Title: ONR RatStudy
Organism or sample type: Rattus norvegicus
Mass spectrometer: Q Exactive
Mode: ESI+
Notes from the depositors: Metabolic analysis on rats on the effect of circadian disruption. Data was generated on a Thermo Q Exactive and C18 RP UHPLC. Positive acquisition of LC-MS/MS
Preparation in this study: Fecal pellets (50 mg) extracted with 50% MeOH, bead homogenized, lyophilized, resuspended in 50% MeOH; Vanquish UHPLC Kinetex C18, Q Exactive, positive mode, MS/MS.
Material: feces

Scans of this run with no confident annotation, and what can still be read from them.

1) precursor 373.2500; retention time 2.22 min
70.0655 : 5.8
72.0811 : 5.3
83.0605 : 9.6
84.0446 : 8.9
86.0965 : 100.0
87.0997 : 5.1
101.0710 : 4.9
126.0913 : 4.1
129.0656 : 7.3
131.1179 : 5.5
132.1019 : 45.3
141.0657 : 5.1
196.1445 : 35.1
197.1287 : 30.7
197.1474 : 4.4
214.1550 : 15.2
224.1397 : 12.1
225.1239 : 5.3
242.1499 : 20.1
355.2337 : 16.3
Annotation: Tentative composition C22H33N2O3+.
Annotated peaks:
225.1239 C11H17N2O3+
224.1397 C13H20O3+•
197.1287 C10H17N2O2+
141.0657 C6H9N2O2+
132.1019 C6H14NO2+
131.1179 C6H15N2O+
129.0656 C5H9N2O2+
126.0913 C7H12NO+
101.0710 C4H9N2O+
86.0965 C5H12N+
84.0446 C4H6NO+
83.0605 C4H7N2+
72.0811 C4H10N+
70.0655 C4H8N+

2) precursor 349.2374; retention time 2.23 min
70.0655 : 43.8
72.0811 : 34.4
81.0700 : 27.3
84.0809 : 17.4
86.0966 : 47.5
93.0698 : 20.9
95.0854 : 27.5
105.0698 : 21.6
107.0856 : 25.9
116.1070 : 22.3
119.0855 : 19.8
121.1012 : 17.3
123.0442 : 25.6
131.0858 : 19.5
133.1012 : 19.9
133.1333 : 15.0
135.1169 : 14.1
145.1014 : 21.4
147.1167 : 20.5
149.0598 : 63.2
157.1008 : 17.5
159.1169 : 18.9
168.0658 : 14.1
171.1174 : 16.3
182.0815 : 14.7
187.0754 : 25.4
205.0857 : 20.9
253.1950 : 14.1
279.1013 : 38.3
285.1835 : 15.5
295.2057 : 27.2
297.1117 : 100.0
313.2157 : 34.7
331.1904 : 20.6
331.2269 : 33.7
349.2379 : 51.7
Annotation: Mass differences fit H2O to 331.2269, 2 H2O to 313.2157, 3 H2O to 295.2057. Small ions: 171.1174 C13H15+, 159.1169 C12H15+, 157.1008 C12H13+, 147.1167 C11H15+, 145.1014 C11H13+, 135.1169 C10H15+, 133.1333 C6H17N2O+, 133.1012 C10H13+, 131.0858 C10H11+, 119.0855 C9H11+, 107.0856 C8H11+, 105.0698 C8H9+, 95.0854 C7H11+, 93.0698 C7H9+, 86.0966 C5H12N+, 84.0809 C5H10N+, 81.0700 C6H9+, 72.0811 C4H10N+, 70.0655 C4H8N+.

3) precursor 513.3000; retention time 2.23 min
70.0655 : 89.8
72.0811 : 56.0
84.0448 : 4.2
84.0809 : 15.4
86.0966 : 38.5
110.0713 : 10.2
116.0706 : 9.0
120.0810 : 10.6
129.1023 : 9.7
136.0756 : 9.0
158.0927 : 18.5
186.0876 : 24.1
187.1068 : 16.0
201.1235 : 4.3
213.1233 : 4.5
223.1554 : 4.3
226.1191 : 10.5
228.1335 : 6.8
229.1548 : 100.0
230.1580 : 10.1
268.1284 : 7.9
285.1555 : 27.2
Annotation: Tentative composition C23H41N6O7+.
Annotated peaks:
285.1555 C12H21N4O4+
268.1284 C12H18N3O4+
229.1548 C11H21N2O3+
228.1335 C10H18N3O3+
226.1191 C10H16N3O3+
213.1233 C10H17N2O3+
201.1235 C9H17N2O3+
187.1068 C8H15N2O3+
186.0876 C7H12N3O3+
158.0927 C6H12N3O2+
136.0756 C8H10NO+
129.1023 C6H13N2O+
120.0810 C8H10N+
116.0706 C5H10NO2+
110.0713 C5H8N3+
86.0966 C5H12N+
84.0809 C5H10N+
84.0448 C4H6NO+
72.0811 C4H10N+
70.0655 C4H8N+

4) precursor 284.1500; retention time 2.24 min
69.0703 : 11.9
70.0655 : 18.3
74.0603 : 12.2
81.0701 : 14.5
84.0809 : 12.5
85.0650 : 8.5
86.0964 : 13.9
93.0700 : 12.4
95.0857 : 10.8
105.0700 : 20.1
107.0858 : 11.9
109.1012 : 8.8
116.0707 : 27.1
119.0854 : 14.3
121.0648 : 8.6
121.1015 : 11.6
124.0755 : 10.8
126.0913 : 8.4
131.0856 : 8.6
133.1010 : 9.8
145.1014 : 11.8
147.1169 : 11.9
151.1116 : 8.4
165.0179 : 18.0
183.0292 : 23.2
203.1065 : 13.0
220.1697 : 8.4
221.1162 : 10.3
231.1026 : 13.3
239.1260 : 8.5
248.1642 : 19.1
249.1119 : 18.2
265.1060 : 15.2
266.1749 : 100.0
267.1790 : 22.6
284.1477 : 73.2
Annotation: Mass differences fit H2O + NH3 to 249.1119, C8H13NO5 to 81.0701. Small ions: 147.1169 C11H15+, 145.1014 C11H13+, 133.1010 C10H13+, 131.0856 C10H11+, 119.0854 C9H11+, 116.0707 C5H10NO2+, 109.1012 C8H13+, 107.0858 C8H11+, 105.0700 C8H9+, 95.0857 C7H11+, 93.0700 C7H9+, 86.0964 C5H12N+, 84.0809 C5H10N+, 81.0701 C6H9+, 74.0603 C3H8NO+, 70.0655 C4H8N+, 69.0703 C5H9+.

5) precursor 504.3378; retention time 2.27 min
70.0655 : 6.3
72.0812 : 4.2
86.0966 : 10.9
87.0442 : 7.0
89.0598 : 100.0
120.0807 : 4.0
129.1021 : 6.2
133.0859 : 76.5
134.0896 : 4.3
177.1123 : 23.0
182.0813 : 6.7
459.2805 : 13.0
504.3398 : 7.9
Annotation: [M+NH4]+ of C22H46O11; best candidate, uncertain: CCOCCOCCOCCOCCOCCOCCOCCOCCOCCOCCO. Likely class: Organooxygen compounds.
Ranked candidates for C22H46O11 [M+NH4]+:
CCOCCOCCOCCOCCOCCOCCOCCOCCOCCOCCO: 0.61
OCCOCCOCCOCCOCCCCOCCOCCOCCOCCOCCO: 0.03
none of these: 0.36
Annotated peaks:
504.3398 C22H50NO11+ precursor
459.2805 C20H43O11+ (C2H7N lost)
182.0813 C9H12NO3+
177.1123 C8H17O4+
133.0859 C6H13O3+
89.0598 C4H9O2+
87.0442 C4H7O2+

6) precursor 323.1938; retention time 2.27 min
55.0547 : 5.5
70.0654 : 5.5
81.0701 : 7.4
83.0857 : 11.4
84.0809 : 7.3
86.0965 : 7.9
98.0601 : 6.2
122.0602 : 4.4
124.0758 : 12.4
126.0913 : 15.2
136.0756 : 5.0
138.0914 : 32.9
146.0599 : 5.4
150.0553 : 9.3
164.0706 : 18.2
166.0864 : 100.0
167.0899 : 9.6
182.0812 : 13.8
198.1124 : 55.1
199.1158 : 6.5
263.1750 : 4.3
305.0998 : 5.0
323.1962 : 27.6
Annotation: Tentative composition C17H27N2O4+. The call may need more than this one scan.
Annotated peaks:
323.1962 C17H27N2O4+ precursor
263.1750 C15H23N2O2+ (C2H4O2 lost)
198.1124 C10H16NO3+
182.0812 C9H12NO3+
166.0864 C9H12NO2+
164.0706 C9H10NO2+
150.0553 C8H8NO2+
146.0599 C9H8NO+
138.0914 C8H12NO+
136.0756 C8H10NO+
126.0913 C7H12NO+
124.0758 C7H10NO+
122.0602 C7H8NO+
98.0601 C5H8NO+
86.0965 C5H12N+
84.0809 C5H10N+
83.0857 C6H11+
81.0701 C6H9+
70.0654 C4H8N+
55.0547 C4H7+

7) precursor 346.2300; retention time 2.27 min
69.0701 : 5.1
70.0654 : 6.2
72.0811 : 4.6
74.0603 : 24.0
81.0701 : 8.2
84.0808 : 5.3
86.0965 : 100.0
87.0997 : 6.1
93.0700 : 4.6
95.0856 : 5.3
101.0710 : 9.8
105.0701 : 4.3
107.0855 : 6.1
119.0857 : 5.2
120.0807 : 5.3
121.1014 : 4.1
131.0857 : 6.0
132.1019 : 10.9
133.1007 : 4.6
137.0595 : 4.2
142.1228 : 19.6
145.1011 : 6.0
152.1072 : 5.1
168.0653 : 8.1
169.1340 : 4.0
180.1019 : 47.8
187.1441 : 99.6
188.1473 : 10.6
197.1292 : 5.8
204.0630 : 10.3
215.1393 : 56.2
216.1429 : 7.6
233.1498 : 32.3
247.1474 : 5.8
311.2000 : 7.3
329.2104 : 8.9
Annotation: Small ions: 145.1011 C11H13+, 131.0857 C10H11+, 120.0807 C8H10N+, 119.0857 C9H11+, 107.0855 C8H11+, 101.0710 C4H9N2O+, 95.0856 C7H11+, 86.0965 C5H12N+, 84.0808 C5H10N+, 81.0701 C6H9+, 74.0603 C3H8NO+, 70.0654 C4H8N+, 69.0701 C5H9+.

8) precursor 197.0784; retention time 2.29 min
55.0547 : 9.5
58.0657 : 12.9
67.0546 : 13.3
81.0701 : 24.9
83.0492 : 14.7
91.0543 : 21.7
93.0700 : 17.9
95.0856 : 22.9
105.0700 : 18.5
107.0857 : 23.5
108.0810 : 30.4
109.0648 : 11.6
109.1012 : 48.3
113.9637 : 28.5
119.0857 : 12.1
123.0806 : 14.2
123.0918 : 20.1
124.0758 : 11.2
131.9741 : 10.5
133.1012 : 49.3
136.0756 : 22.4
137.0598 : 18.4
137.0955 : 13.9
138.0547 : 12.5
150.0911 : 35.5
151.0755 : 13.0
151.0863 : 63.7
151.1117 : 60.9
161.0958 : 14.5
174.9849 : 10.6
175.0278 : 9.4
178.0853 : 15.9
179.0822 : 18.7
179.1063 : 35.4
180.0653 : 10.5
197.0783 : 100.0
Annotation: Likely formula C8H14O4 ([M+Na]+, ion C8H14NaO4+).

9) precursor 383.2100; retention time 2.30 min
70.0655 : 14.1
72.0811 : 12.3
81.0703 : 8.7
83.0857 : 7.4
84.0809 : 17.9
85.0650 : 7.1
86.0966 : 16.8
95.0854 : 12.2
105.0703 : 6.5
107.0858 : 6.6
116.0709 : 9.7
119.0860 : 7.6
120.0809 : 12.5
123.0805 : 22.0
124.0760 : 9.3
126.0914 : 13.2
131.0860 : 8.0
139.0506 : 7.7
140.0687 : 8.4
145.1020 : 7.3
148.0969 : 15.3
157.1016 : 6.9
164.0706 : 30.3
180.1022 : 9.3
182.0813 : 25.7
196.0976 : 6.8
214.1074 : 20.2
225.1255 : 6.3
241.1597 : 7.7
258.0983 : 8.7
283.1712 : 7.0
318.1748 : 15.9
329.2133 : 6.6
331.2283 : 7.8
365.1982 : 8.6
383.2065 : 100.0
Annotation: Candidate ion formulas, none certain: C21H27N4O3+ (100% of fragment height). Mass differences fit H2O to 365.1982. Small ions: 157.1016 C12H13+, 148.0969 C6H14NO3+, 145.1020 C11H13+, 131.0860 C10H11+, 120.0809 C8H10N+, 119.0860 C9H11+, 116.0709 C5H10NO2+, 107.0858 C8H11+, 105.0703 C8H9+, 95.0854 C7H11+, 86.0966 C5H12N+, 84.0809 C5H10N+, 83.0857 C6H11+, 81.0703 C6H9+, 72.0811 C4H10N+, 70.0655 C4H8N+.

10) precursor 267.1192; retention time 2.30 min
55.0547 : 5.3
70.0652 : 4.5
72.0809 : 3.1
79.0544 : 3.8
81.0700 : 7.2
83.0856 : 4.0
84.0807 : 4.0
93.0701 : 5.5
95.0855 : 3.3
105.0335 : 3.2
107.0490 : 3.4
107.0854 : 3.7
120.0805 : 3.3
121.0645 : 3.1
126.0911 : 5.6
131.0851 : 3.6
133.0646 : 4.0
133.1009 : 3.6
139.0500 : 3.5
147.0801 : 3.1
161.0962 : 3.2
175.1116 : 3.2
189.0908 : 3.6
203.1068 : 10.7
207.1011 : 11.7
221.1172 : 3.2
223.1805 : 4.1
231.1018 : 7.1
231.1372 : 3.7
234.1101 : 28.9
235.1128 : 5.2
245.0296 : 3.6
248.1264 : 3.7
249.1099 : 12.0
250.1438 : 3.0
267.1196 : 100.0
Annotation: Mass differences fit H2O to 249.1099. Small ions: 131.0851 C10H11+, 107.0854 C8H11+, 95.0855 C7H11+, 93.0701 C7H9+, 83.0856 C6H11+, 81.0700 C6H9+, 79.0544 C6H7+, 72.0809 C4H10N+, 70.0652 C4H8N+, 55.0547 C4H7+.

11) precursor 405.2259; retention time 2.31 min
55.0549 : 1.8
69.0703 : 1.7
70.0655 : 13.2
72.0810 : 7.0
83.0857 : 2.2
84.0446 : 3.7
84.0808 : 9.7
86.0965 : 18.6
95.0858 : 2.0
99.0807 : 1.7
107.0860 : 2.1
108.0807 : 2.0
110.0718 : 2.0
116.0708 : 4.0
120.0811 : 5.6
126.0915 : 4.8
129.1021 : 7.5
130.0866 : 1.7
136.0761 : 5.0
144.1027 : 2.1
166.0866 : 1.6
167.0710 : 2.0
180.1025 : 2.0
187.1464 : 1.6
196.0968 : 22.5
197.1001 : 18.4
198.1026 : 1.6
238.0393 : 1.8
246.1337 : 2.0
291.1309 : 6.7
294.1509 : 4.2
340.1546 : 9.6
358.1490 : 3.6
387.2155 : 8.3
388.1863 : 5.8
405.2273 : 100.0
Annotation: Mass differences fit H2O to 387.2155. Small ions: 144.1027 C7H14NO2+, 136.0761 C8H10NO+, 130.0866 C6H12NO2+, 120.0811 C8H10N+, 116.0708 C5H10NO2+, 108.0807 C7H10N+, 107.0860 C8H11+, 95.0858 C7H11+, 86.0965 C5H12N+, 84.0808 C5H10N+, 84.0446 C4H6NO+, 83.0857 C6H11+, 72.0810 C4H10N+, 70.0655 C4H8N+, 69.0703 C5H9+, 55.0549 C4H7+.

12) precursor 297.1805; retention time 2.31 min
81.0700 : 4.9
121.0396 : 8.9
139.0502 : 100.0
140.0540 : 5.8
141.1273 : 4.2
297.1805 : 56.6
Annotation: Tentative composition C15H25N2O4+. The call may need more than this one scan.
Annotated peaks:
297.1805 C15H25N2O4+ precursor
141.1273 C9H17O+
139.0502 C6H7N2O2+
121.0396 C6H5N2O+
81.0700 C6H9+

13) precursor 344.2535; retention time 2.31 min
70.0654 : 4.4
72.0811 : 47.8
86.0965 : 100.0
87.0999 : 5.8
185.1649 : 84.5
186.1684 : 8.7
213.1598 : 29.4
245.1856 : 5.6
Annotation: [M+H]+ of C17H33N3O4; a weak lead is Val-Leu-Ile, CCC(C)C(NC(=O)C(CC(C)C)NC(=O)C(N)C(C)C)C(=O)O or something close to it. Likely class: Polypeptides.
Ranked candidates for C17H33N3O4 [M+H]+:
Val-Ile-Ile, CCC(C)C(NC(=O)C(NC(=O)C(N)C(C)C)C(C)CC)C(=O)O: 0.06
Val-Ile-Leu, CCC(C)C(NC(=O)C(N)C(C)C)C(=O)NC(CC(C)C)C(=O)O: 0.04
Val-Leu-Ile, CCC(C)C(NC(=O)C(CC(C)C)NC(=O)C(N)C(C)C)C(=O)O: 0.03
none of these: 0.87
Annotated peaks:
245.1856 C12H25N2O3+ (C5H9NO lost)
213.1598 C11H21N2O2+
185.1649 C10H21N2O+
86.0965 C5H12N+
72.0811 C4H10N+
70.0654 C4H8N+

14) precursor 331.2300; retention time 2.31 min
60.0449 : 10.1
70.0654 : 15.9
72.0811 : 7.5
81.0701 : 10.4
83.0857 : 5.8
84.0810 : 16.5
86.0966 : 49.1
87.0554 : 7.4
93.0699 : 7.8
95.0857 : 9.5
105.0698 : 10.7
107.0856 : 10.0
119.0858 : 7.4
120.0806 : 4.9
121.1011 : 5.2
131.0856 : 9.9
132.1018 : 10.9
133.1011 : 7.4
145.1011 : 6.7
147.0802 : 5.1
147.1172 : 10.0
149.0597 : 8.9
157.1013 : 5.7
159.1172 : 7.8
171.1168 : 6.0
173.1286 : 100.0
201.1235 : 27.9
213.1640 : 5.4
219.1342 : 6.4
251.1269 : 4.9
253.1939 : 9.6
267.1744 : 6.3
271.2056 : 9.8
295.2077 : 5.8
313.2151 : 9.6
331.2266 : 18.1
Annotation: Small ions: 131.0856 C10H11+, 119.0858 C9H11+, 107.0856 C8H11+, 105.0698 C8H9+, 95.0857 C7H11+, 93.0699 C7H9+, 87.0554 C3H7N2O+, 86.0966 C5H12N+, 84.0810 C5H10N+, 83.0857 C6H11+, 81.0701 C6H9+, 72.0811 C4H10N+, 70.0654 C4H8N+, 60.0449 C2H6NO+.

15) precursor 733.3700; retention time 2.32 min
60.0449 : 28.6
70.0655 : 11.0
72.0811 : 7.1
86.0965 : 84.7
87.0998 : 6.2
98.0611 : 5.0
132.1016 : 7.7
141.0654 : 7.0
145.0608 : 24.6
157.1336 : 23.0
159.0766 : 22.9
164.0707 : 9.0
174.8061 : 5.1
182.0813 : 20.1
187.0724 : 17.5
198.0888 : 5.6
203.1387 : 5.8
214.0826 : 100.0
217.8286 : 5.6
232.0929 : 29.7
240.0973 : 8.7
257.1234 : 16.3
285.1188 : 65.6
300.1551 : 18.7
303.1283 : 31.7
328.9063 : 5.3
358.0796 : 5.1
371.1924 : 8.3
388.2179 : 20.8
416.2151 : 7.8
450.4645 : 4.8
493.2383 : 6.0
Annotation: Likely formula C30H52N8O13 ([M+H]+, ion C30H53N8O13+).
Annotated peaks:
240.0973 C10H14N3O4+
203.1387 C9H19N2O3+
182.0813 C9H12NO3+
164.0707 C9H10NO2+
159.0766 C6H11N2O3+
157.1336 C8H17N2O+
145.0608 C5H9N2O3+
141.0654 C6H9N2O2+
132.1016 C6H14NO2+
98.0611 C5H8NO+
86.0965 C5H12N+
72.0811 C4H10N+
70.0655 C4H8N+
60.0449 C2H6NO+
